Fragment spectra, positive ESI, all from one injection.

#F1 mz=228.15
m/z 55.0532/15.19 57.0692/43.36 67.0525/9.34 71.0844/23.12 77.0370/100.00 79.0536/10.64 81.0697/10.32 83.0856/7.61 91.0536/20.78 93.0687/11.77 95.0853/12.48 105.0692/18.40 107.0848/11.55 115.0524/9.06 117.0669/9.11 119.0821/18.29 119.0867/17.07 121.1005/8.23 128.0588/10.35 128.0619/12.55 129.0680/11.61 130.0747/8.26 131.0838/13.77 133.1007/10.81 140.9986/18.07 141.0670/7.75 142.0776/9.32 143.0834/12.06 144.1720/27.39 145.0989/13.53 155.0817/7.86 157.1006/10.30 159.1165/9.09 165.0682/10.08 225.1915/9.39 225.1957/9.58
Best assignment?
Small ions: 159.1165 C12H15+, 95.0853 C7H11+, 83.0856 C6H11+, 81.0697 C6H9+. tR 23.6 min.

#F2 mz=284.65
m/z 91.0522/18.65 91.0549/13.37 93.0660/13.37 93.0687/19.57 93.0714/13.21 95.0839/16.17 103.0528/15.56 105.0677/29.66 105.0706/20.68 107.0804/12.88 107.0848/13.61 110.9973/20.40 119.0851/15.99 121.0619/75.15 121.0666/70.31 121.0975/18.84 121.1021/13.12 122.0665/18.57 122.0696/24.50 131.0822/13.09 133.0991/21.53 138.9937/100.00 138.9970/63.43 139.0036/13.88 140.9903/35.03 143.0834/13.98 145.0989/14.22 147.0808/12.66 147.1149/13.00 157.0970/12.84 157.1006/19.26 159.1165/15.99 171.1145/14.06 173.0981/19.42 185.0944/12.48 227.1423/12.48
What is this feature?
Unknown. tR 23.6 min.

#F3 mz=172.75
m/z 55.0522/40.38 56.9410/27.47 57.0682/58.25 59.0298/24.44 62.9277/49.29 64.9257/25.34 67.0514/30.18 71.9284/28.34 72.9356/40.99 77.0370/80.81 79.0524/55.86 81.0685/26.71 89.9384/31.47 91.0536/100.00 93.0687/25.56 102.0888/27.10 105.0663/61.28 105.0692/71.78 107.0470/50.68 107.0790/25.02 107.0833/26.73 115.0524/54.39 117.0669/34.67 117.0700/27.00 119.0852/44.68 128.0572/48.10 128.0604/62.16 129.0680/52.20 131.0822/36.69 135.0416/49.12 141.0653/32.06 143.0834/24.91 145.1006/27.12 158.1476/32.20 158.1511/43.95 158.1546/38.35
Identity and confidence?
Not annotated. tR 23.6 min.

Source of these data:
Study organism: Water
Material: drinking water passive sampler extract
Method: in-house method, reversed-phase LC-HRMS
